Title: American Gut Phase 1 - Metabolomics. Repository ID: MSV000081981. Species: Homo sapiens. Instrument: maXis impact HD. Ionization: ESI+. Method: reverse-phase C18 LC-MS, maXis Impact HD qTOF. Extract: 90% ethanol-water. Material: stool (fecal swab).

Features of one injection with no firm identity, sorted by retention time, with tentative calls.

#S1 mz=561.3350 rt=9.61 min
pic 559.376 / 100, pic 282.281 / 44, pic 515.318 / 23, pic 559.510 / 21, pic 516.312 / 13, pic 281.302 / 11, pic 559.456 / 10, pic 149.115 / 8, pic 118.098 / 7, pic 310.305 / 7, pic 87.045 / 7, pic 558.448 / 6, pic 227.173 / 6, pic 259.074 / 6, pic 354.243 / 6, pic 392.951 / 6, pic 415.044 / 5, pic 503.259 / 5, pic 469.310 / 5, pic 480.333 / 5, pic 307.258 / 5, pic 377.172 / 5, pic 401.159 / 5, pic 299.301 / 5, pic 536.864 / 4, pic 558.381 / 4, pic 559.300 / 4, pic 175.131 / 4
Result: Losses from the precursor: CH3NO to 516.312. Low-mass fragments fit 118.098 C4H12N3O+, 87.045 C4H7O2+. No formula scored well. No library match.

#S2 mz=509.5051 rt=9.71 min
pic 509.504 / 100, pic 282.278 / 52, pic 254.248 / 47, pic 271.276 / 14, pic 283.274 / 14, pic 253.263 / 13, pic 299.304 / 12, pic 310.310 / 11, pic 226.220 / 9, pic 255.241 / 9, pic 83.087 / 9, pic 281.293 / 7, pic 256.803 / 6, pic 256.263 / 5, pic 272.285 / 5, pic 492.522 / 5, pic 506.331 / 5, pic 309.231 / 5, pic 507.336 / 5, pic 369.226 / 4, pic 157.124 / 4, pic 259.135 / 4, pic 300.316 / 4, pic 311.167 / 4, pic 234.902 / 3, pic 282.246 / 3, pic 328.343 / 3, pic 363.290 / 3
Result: C32H65N2O2+; most likely C32H64N2O2 as [M+H]+. No structure assigned. Estimated probability 0.86.
Possible structures for C32H64N2O2 [M+H]+ (probability): N-[2-(tetradecanoylamino)ethyl]hexadecanamide, CCCCCCCCCCCCCCCC(=O)NCCNC(=O)CCCCCCCCCCCCC, p=50% | something else, p=50%
Peak assignments: 253.263 = C16H33N2+ | 254.248 = C16H32NO+ | 255.241 = C15H31N2O+ | 256.263 = C16H34NO+ | 271.276 = C16H35N2O+ | 282.278 = C18H36NO+ | 283.274 = C17H35N2O+ | 299.304 = C18H39N2O+ | 310.310 = C20H40NO+ | 509.504 = C32H65N2O2+ (precursor)

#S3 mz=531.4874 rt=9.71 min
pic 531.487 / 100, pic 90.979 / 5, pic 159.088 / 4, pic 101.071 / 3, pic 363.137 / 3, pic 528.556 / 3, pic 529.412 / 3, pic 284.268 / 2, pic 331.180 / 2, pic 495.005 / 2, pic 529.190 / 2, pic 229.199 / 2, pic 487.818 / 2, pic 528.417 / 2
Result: The ion is C32H64N2NaO2+. Another ion of the same compound would help confirm this.

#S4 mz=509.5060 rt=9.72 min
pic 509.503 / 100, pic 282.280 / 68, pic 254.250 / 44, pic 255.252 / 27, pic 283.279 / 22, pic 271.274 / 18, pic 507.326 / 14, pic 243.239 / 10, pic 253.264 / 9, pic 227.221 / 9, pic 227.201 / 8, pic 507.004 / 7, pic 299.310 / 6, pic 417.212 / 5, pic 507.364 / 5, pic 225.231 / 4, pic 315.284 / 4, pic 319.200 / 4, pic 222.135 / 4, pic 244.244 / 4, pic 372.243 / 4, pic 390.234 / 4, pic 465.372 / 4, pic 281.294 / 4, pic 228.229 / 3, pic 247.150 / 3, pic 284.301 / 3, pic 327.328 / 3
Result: Tentative composition C32H65N2O2+. This scan alone may not settle the call.

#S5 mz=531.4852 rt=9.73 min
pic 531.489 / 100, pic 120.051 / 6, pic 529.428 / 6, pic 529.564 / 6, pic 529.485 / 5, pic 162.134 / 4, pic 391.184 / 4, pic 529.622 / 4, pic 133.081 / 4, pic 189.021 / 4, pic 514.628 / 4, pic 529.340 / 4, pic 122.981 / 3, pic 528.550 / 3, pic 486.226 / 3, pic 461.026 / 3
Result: Tentative composition C32H64N2NaO2+. Another ion of the same compound would help confirm this.

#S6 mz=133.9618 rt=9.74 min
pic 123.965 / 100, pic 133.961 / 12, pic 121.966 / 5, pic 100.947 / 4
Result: Likely inorganic or metal-containing ion. This scan alone may not settle the call. Estimated probability 0.71.

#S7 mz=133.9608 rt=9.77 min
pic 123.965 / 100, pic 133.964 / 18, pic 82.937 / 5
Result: Likely inorganic or metal-containing ion. Estimated probability 0.80.

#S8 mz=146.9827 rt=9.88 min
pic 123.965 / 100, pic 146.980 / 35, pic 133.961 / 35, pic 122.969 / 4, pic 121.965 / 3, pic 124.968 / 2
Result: Likely inorganic or metal-containing ion. Estimated probability 0.80.

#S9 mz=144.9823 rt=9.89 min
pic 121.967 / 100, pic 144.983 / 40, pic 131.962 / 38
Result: Likely inorganic or metal-containing ion. Estimated probability 0.80.

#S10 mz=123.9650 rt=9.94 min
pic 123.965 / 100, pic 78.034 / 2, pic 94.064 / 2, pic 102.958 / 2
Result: Likely inorganic or metal-containing ion. This scan alone may not settle the call. Estimated probability 0.53.

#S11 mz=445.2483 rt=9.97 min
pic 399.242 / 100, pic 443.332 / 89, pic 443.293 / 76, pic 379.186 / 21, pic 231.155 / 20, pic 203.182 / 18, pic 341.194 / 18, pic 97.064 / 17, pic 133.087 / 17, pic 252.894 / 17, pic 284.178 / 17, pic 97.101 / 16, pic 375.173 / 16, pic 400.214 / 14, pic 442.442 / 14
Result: Losses from the precursor: CH2O2 to 399.242. Low-mass fragments fit 97.101 C7H13+. No formula scored well. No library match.

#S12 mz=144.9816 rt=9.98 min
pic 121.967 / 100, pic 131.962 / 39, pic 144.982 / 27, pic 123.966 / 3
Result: Likely inorganic or metal-containing ion. Estimated probability 0.80.

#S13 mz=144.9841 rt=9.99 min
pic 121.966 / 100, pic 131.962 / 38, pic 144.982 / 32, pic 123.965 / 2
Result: Likely inorganic or metal-containing ion. This scan alone may not settle the call. Estimated probability 0.57.

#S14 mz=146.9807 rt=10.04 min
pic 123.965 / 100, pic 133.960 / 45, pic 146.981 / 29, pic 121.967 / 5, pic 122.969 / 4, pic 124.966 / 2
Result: Likely inorganic or metal-containing ion. Estimated probability 0.80.

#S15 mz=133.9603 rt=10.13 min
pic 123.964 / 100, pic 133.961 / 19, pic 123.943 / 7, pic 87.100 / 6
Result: Likely inorganic or metal-containing ion. This scan alone may not settle the call. Estimated probability 0.70.
